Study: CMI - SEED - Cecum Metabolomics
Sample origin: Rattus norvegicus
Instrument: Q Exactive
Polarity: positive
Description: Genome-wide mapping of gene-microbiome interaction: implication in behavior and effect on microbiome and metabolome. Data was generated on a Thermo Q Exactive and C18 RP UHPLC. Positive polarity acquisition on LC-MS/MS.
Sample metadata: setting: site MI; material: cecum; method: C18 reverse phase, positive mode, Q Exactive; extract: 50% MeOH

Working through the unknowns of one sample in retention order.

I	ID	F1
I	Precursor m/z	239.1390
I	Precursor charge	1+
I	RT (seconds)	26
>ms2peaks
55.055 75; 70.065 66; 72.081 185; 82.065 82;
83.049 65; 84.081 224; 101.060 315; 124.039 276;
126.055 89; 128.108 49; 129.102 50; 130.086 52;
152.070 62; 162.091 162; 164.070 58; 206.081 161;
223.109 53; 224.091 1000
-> Ion formula C12H19N2O3+; adduct and structure open. A better scan would help confirm this. Confidence 0.94.
Peak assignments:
- m/z 55.055 C4H7+
- m/z 70.065 C4H8N+
- m/z 72.081 C4H10N+
- m/z 82.065 C5H8N+
- m/z 83.049 C5H7O+
- m/z 84.081 C5H10N+
- m/z 101.060 C5H9O2+
- m/z 124.039 C6H6NO2+
- m/z 126.055 C6H8NO2+
- m/z 128.108 C7H14NO+
- m/z 129.102 C6H13N2O+
- m/z 130.086 C6H12NO2+
- m/z 152.070 C8H10NO2+ loss of C4H9NO
- m/z 162.091 C10H12NO+ loss of C2H7NO2
- m/z 164.070 C9H10NO2+ loss of C3H9NO

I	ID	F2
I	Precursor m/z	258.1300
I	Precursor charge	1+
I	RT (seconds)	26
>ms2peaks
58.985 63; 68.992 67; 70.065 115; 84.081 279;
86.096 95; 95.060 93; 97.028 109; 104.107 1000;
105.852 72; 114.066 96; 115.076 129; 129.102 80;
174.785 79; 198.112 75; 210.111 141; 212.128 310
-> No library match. Formula: undetermined.

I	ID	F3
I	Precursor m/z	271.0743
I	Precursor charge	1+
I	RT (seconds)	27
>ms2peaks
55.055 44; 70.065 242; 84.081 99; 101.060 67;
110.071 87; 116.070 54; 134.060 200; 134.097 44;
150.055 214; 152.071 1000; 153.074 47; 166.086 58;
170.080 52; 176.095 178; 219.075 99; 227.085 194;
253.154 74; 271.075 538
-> Best ion formula, uncertain: C11H15N2O4S+. Confidence 0.72.
Ranked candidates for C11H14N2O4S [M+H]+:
- 33% Cc1ncc(CO)c(C2NC(C(=O)O)CS2)c1O
- 67% none of these
Peak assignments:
- m/z 55.055 C4H7+
- m/z 70.065 C4H8N+
- m/z 84.081 C5H10N+
- m/z 101.060 C5H9O2+
- m/z 116.070 C5H10NO2+
- m/z 134.060 C8H8NO+
- m/z 134.097 C9H12N+
- m/z 150.055 C8H8NO2+
- m/z 152.071 C8H10NO2+
- m/z 166.086 C9H12NO2+
- m/z 170.080 C8H12NO3+
- m/z 176.095 C10H12N2O+•
- m/z 219.075 C11H11N2O3+ loss of H4OS
- m/z 227.085 C10H15N2O2S+ loss of CO2
- m/z 271.075 precursor
